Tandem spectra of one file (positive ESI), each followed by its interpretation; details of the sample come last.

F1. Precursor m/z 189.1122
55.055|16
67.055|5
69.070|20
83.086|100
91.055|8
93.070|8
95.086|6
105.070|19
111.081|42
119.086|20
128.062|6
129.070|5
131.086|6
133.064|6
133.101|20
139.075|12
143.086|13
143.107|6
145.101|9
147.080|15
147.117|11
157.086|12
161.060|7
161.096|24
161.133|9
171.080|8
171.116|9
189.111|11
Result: Tentatively Azelaic acid, O=C(O)CCCCCCCC(=O)O or a related isomer (C9H16O4, [M+H]+). Eluted at 7.4 min.
Ranked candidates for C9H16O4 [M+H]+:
  Suberic acid monomethyl ester, COC(=O)CCCCCCC(=O)O: 0.08
  Azelaic acid, O=C(O)CCCCCCCC(=O)O: 0.04
  other: 0.88
Fragment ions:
  m/z 189.111 C9H17O4+ precursor
  m/z 157.086 C8H13O3+ (CH4O lost)
  m/z 143.107 C8H15O2+ (CH2O2 lost)
  m/z 139.075 C8H11O2+ (CH6O2 lost)
  m/z 111.081 C7H11O+ (C2H6O3 lost)
  m/z 105.070 C8H9+ (CH8O4 lost)
  m/z 95.086 C7H11+ (C2H6O4 lost)
  m/z 93.070 C7H9+ (C2H8O4 lost)
  m/z 91.055 C7H7+ (C2H10O4 lost)
  m/z 83.086 C6H11+
  m/z 69.070 C5H9+
  m/z 67.055 C5H7+
  m/z 55.055 C4H7+

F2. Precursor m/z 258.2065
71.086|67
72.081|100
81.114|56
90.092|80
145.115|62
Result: Ion C14H28NO3+, likely [M+H]+ of C14H27NO3; structure open. Eluted at 7.5 min.
Fragment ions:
  m/z 90.092 C4H12NO+
  m/z 72.081 C4H10N+
  m/z 71.086 C5H11+

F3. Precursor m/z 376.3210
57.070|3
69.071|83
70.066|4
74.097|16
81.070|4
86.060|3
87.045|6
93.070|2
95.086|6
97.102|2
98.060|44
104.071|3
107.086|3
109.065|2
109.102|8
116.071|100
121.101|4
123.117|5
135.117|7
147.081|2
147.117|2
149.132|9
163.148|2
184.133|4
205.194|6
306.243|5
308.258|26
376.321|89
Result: Ion C24H42NO2+, likely [M+H]+ of C24H41NO2; structure open. Eluted at 7.7 min.
Fragment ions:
  m/z 376.321 C24H42NO2+ precursor
  m/z 306.243 C19H32NO2+ (C5H10 lost)
  m/z 184.133 C10H18NO2+
  m/z 149.132 C11H17+
  m/z 135.117 C10H15+
  m/z 123.117 C9H15+
  m/z 121.101 C9H13+
  m/z 116.071 C5H10NO2+
  m/z 109.102 C8H13+
  m/z 98.060 C5H8NO+
  m/z 95.086 C7H11+
  m/z 87.045 C4H7O2+
  m/z 74.097 C4H12N+
  m/z 70.066 C4H8N+
  m/z 69.071 C5H9+

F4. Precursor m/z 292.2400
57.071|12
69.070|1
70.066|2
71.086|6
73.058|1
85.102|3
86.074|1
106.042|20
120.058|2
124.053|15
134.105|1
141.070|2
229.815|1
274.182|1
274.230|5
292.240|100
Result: Neutral losses: H2O to 274.230. By mass alone: 85.102 C6H13+, 71.086 C5H11+, 70.066 C4H8N+, 69.070 C5H9+. Eluted at 7.7 min.

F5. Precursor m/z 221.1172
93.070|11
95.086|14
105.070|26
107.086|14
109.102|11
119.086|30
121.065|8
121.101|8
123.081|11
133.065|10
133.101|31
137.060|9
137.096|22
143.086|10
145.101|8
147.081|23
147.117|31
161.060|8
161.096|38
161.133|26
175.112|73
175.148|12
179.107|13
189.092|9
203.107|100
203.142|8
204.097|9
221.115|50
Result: Neutral losses: H2O to 203.107, CH2O2 to 175.112, C2H4O2 to 161.096, C2H2O3 to 147.117. By mass alone: 161.133 C12H17+, 143.086 C11H11+, 137.096 C9H13O+, 133.101 C10H13+, 123.081 C8H11O+, 121.101 C9H13+, 121.065 C8H9O+, 119.086 C9H11+, 109.102 C8H13+, 107.086 C8H11+, 105.070 C8H9+, 95.086 C7H11+, 93.070 C7H9+. Eluted at 7.8 min.

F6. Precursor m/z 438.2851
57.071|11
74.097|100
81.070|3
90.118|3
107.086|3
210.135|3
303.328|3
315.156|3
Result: By mass alone: 74.097 C4H12N+. Tentative formulas, best first: C24H40NO6+ (score 0.70, explains 64%). Eluted at 8.0 min.

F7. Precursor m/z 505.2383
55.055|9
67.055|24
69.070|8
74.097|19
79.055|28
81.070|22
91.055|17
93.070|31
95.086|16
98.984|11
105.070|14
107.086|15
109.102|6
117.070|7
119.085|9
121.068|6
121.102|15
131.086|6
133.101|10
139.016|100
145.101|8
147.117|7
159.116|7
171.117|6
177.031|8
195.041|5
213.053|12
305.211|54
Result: By mass alone: 171.117 C13H15+, 147.117 C11H15+, 131.086 C10H11+, 121.102 C9H13+, 119.085 C9H11+, 117.070 C9H9+, 109.102 C8H13+, 107.086 C8H11+, 105.070 C8H9+, 95.086 C7H11+, 93.070 C7H9+, 91.055 C7H7+, 81.070 C6H9+, 79.055 C6H7+, 74.097 C4H12N+, 69.070 C5H9+, 67.055 C5H7+, 55.055 C4H7+. Often a marker: 91.055 (benzyl or tropylium); isomers are possible. Eluted at 8.1 min.

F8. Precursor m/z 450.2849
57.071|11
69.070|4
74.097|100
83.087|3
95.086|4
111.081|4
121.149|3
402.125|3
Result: Ion formula probably C25H40NO6+. Another ion of the same compound would help confirm this. Eluted at 8.2 min.
Fragment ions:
  m/z 74.097 C4H12N+
  m/z 57.071 C4H9+

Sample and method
Source given for the study: environmental samples
MS platform: Q Exactive HF
Preparation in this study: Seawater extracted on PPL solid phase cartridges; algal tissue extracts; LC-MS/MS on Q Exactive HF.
Sample: material: seawater dissolved organic matter; extract: PPL solid phase extraction; setting: kelp forest site 2; water position: Mid_water
Title: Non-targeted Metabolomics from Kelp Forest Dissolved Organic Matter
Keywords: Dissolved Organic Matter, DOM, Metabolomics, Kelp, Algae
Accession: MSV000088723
